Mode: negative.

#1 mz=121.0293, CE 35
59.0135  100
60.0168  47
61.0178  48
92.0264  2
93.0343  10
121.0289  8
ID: Ion C7H5O2-, likely [M-H]- of C7H6O2; structure open. Retention 9.2 min.

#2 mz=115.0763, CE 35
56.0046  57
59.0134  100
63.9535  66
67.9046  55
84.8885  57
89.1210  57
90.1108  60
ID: Ion formula probably C6H11O2-. Some main peaks are unassigned, so the spectrum may be mixed. The spectrum may be mixed. Retention 9.2 min.

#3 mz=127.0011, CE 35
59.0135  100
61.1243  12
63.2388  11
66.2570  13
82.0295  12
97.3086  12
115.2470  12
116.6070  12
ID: Ion C3H4NaO4-, likely [M+Na-2H]- of C3H6O4; structure open. Another ion of the same compound would help confirm this. Retention 9.1 min.
Assigned peaks: 59.0135 C2H3O2-

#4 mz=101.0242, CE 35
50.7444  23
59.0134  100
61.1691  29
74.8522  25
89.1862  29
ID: Ion formula C4H5O3-; adduct and structure open. This scan alone may not settle the call. Some main peaks are unassigned, so the spectrum may be mixed. Retention 9.1 min.

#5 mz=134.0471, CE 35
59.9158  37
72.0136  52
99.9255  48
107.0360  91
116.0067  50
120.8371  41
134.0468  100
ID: Ion formula C5H4N5-; adduct and structure open. Some main peaks are unassigned, so the spectrum may be mixed. Retention 9.1 min.

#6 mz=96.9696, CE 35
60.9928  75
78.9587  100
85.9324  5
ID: Ion formula probably CH2ClO3-. This scan alone may not settle the call. Retention 9.2 min.
Assigned peaks: 78.9587 CClO2-; 60.9928 CHO3-
Chance of each structure: chloromethanetriol, OC(O)(O)Cl as [M-H]- 0.25; Carbonic acid, O=C(O)O as [M+Cl]- 0.06; not listed 0.69

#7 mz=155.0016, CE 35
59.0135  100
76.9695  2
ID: Ion formula probably C3H7O5S-. The call may need more than this one scan. Retention 9.2 min.
Assigned peaks: 59.0135 C2H3O2-
Chance of each structure for C3H8O5S [M-H]-: LLQ, O=S(=O)(O)CC(O)CO 0.45; 2,2-dihydroxypropane-1-sulfonic acid, CC(O)(O)CS(=O)(=O)O 0.03; not listed 0.52

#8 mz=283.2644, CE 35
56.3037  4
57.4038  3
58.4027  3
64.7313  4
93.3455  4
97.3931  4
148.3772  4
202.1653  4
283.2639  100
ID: Ion formula probably C18H35O2-. This scan alone may not settle the call. Retention 9.1 min.

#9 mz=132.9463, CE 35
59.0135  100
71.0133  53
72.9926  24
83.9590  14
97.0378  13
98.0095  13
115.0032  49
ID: Not annotated. Retention 9.1 min.

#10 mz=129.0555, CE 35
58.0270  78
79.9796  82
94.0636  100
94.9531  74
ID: Ion formula C6H9O3-; adduct and structure open. This scan alone may not settle the call. Some main peaks are unassigned, so the spectrum may be mixed. Retention 9.1 min.

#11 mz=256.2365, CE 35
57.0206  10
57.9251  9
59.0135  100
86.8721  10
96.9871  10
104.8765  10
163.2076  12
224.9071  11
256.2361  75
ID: Ion C16H31O2-, likely [M-H]- of C16H32O2; structure open. The selected precursor is its M+1 isotope peak. Retention 9.2 min.

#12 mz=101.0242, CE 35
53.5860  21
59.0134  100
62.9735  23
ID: Ion formula C4H5O3-; adduct and structure open. This scan alone may not settle the call. Retention 9.2 min.
Assigned peaks: 59.0134 C2H3O2-

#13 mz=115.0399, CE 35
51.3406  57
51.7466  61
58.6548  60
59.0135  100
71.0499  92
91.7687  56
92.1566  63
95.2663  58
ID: Ion C5H7O3-, likely [M-H]- of C5H8O3; structure open. Some main peaks are unassigned, so the spectrum may be mixed. The spectrum may be mixed. Retention 9.2 min.

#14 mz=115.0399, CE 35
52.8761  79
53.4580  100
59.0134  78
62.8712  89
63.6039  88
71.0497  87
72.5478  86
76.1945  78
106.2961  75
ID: Ion C5H7O3-, likely [M-H]- of C5H8O3; structure open. Some main peaks are unassigned, so the spectrum may be mixed. The spectrum may be mixed. Retention 9.1 min.

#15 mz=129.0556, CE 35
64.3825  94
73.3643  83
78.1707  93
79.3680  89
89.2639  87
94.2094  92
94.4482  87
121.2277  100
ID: Ion formula probably C6H9O3-. This scan alone may not settle the call. Some main peaks are unassigned, so the spectrum may be mixed. Retention 9.2 min.

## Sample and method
Source: Vibrio cholerae
Mass spectrometer: Thermo Fusion Orbitrap
Method: hilic neg
Material: bacterial cells
Strain: N16961 background
Dataset: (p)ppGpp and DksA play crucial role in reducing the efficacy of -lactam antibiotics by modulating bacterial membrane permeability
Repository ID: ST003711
